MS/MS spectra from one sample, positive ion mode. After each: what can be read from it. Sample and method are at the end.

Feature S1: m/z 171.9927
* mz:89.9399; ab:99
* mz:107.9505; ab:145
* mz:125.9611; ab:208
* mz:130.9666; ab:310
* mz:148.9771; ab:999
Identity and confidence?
Likely inorganic or metal-containing ion. tR 2.3 min.

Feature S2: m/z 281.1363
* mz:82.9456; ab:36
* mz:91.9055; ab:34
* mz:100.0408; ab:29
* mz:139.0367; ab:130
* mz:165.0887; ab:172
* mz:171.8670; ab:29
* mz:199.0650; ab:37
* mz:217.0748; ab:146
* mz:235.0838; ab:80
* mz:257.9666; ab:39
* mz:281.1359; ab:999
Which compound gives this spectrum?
Best ion formula, uncertain: C13H22NaO5+. This scan alone may not settle the call. tR 2.6 min.

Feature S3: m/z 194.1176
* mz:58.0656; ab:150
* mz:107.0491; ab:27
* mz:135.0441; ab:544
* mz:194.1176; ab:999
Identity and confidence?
Ion C11H16NO2+, likely [M]+ of C11H16NO2; structure open. tR 2.3 min.
Annotated peaks: m/z 58.0656 C3H8N+; m/z 107.0491 C7H7O+; m/z 135.0441 C8H7O2+; m/z 194.1176 C11H16NO2+ precursor
Possible structures for C11H16NO2 [M]+ (probability): (4-carboxyphenyl)methyl-trimethylazanium, C[N+](C)(C)Cc1ccc(C(=O)O)cc1, p=52%; (3-carboxyphenyl)methyl-trimethylazanium, C[N+](C)(C)Cc1cccc(C(=O)O)c1, p=6%; none of these, p=42%

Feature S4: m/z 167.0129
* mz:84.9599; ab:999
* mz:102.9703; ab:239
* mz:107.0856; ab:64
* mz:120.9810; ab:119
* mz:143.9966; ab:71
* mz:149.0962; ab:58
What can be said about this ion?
Likely inorganic or metal-containing ion. tR 2.5 min.

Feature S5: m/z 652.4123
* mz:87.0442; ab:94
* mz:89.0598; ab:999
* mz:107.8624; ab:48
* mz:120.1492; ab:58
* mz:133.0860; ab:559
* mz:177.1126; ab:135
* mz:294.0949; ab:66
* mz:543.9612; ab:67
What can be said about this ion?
Likely HO-PEG14-OH, OCCOCCOCCOCCOCCOCCOCCOCCOCCOCCOCCOCCOCCOCCO (C28H58O15, [M+NH4]+). Class: Organooxygen compounds. tR 2.8 min.
Annotated peaks: m/z 87.0442 C4H7O2+; m/z 89.0598 C4H9O2+ from *CCOCCO; m/z 133.0860 C6H13O3+ from *CCOCCOCCO; m/z 177.1126 C8H17O4+ from *CCOCCOCCOCCO
Possible structures for C28H58O15 [M+NH4]+ (probability): HO-PEG14-OH, OCCOCCOCCOCCOCCOCCOCCOCCOCCOCCOCCOCCOCCOCCO, p=85%; none of these, p=15%

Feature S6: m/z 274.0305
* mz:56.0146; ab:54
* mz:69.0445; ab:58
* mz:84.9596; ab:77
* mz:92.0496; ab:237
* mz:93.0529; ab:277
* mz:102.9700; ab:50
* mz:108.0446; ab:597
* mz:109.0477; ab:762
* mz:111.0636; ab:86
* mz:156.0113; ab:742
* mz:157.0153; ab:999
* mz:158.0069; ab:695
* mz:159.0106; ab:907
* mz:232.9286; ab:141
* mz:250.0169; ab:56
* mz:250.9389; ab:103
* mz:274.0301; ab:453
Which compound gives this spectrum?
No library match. No formula scored well. Small ions: 108.0446 C6H6NO+, 92.0496 C6H6N+, 69.0445 C3H5N2+. tR 2.2 min.

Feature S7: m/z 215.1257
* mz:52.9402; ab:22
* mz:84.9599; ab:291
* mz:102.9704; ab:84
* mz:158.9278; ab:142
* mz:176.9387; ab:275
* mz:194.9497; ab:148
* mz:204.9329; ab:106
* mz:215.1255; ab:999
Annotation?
Likely inorganic or metal-containing ion. tR 1.9 min.

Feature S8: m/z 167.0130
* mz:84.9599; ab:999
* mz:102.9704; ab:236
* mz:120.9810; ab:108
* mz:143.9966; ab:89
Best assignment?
Likely inorganic or metal-containing ion. tR 2.1 min.

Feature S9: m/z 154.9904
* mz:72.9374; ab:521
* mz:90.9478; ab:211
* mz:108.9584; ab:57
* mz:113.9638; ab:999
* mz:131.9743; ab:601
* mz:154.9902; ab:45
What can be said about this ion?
Likely inorganic or metal-containing ion. tR 2.5 min.

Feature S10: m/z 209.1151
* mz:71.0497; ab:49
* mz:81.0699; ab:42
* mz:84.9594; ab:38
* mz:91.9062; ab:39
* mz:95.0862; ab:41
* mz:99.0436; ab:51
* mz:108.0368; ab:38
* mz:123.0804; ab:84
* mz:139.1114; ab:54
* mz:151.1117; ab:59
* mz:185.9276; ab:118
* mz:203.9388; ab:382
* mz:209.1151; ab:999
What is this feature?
Best ion formula, uncertain: C10H18NaO3+. This spectrum alone may not be enough to confirm it. tR 2.4 min.

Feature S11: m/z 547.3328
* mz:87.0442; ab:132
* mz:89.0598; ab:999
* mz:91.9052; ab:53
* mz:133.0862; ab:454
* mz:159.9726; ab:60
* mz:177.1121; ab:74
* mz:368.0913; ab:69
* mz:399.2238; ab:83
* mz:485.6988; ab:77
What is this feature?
[M+H]+ of C24H50O13; best candidate, uncertain: dodecaethylene glycol, OCCOCCOCCOCCOCCOCCOCCOCCOCCOCCOCCOCCO. Class: Organooxygen compounds. tR 2.7 min.
Annotated peaks: m/z 87.0442 C4H7O2+; m/z 89.0598 C4H9O2+; m/z 133.0862 C6H13O3+; m/z 177.1121 C8H17O4+; m/z 399.2238 C17H35O10+
Possible structures for C24H50O13 [M+H]+ (probability): dodecaethylene glycol, OCCOCCOCCOCCOCCOCCOCCOCCOCCOCCOCCOCCO, p=59%; none of these, p=41%

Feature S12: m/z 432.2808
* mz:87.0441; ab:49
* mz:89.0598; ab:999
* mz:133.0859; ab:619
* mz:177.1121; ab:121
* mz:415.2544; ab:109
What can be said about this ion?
Likely Nonaethylene glycol, OCCOCCOCCOCCOCCOCCOCCOCCOCCO (C18H38O10, [M+NH4]+). Class: Organooxygen compounds. tR 2.4 min.
Annotated peaks: m/z 87.0441 C4H7O2+; m/z 89.0598 C4H9O2+ from *CCOCCO; m/z 133.0859 C6H13O3+ from *CCOCCOCCO; m/z 177.1121 C8H17O4+ from *CCOCCOCCOCCO; m/z 415.2544 C18H39O10+
Possible structures for C18H38O10 [M+NH4]+ (probability): Nonaethylene glycol, OCCOCCOCCOCCOCCOCCOCCOCCOCCO, p=88%; none of these, p=12%

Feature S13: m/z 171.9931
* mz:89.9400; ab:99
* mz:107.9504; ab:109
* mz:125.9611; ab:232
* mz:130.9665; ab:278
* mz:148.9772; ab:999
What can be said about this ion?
Likely inorganic or metal-containing ion. tR 2.6 min.

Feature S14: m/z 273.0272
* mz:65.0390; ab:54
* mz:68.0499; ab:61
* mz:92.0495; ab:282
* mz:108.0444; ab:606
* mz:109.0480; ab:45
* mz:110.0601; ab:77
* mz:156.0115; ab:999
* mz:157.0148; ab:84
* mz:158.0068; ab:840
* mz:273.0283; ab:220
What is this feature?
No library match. No formula scored well. Small ions: 110.0601 C6H8NO+, 108.0444 C6H6NO+, 92.0495 C6H6N+, 68.0499 C4H6N+, 65.0390 C5H5+. tR 2.4 min.

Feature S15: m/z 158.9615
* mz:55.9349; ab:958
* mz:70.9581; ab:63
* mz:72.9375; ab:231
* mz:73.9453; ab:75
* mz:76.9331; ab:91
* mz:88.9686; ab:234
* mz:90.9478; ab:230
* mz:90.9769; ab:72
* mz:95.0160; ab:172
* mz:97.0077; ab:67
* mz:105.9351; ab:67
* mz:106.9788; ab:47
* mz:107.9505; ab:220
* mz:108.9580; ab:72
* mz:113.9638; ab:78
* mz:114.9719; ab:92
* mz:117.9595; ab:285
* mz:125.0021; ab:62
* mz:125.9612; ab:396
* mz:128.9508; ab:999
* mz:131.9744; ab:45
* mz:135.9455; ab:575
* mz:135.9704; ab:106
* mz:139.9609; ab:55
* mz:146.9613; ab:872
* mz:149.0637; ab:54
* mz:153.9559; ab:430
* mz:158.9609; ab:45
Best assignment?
Likely inorganic or metal-containing ion. tR 2.0 min.

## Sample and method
Instrument: Q Exactive
Run type: blank
Study: Bacteriophage
Tags: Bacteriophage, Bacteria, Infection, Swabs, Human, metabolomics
